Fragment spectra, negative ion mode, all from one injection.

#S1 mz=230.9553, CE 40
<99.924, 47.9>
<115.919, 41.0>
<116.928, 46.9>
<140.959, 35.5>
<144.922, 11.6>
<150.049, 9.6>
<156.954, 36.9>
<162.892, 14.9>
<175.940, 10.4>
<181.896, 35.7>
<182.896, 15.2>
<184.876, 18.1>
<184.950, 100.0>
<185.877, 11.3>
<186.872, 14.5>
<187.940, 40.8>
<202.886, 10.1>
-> Likely inorganic or metal-containing ion. Confidence 0.80. RT = 3.0 min

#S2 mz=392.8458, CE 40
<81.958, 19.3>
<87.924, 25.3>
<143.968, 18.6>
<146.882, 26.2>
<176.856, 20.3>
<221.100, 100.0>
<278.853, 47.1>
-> Likely inorganic or metal-containing ion. Confidence 0.80. RT = 3.0 min

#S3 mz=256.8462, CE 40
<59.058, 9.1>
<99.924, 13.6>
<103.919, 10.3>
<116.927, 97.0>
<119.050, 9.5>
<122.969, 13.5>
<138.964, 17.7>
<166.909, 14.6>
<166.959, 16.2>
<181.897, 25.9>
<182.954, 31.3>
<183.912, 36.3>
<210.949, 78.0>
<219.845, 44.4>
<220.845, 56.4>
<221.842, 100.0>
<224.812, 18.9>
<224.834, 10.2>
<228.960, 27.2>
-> Likely inorganic or metal-containing ion. Confidence 0.80. The spectrum may be mixed. RT = 3.0 min

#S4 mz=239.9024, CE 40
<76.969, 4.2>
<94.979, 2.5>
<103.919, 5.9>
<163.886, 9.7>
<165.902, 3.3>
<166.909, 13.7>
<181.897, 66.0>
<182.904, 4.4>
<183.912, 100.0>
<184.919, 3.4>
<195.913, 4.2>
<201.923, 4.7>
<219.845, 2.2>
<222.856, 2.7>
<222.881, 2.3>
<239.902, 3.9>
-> Likely inorganic or metal-containing ion. Confidence 0.80. RT = 3.0 min

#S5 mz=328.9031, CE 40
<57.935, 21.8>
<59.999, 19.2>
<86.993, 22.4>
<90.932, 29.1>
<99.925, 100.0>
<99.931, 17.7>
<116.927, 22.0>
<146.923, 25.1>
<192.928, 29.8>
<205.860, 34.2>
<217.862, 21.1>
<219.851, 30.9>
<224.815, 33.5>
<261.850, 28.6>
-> Likely inorganic or metal-containing ion. Confidence 0.65. RT = 3.0 min

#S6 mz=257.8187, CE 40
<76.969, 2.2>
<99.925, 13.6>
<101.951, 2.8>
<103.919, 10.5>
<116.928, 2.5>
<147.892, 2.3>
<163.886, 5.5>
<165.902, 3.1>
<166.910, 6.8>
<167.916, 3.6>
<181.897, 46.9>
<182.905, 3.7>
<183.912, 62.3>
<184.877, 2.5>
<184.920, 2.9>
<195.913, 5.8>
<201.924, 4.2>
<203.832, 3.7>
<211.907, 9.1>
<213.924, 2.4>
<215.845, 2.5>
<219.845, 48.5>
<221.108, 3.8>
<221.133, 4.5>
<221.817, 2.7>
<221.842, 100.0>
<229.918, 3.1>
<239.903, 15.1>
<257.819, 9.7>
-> Likely inorganic or metal-containing ion. Confidence 0.80. The spectrum may be mixed. RT = 3.0 min

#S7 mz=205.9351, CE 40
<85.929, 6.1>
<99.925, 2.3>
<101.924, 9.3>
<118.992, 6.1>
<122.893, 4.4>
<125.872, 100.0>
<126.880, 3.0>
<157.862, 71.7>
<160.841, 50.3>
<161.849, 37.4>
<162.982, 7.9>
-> Likely inorganic or metal-containing ion. Confidence 0.80. The spectrum may be mixed. RT = 3.0 min

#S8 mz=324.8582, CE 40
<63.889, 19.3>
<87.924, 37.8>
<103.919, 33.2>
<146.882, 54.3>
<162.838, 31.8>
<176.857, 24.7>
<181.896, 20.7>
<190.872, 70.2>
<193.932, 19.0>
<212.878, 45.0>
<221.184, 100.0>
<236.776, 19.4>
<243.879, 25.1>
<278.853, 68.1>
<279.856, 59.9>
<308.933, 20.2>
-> Likely inorganic or metal-containing ion. Confidence 0.80. RT = 3.1 min

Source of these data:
Source: Edwardsiella tarda
Acquired on: Agilent 6470A
Medium: M9 minimal medium
Time: 5 h
Treatment: exogenous L-arginine
Material: Bacterial cells
Strain: ATCC 15947
Sample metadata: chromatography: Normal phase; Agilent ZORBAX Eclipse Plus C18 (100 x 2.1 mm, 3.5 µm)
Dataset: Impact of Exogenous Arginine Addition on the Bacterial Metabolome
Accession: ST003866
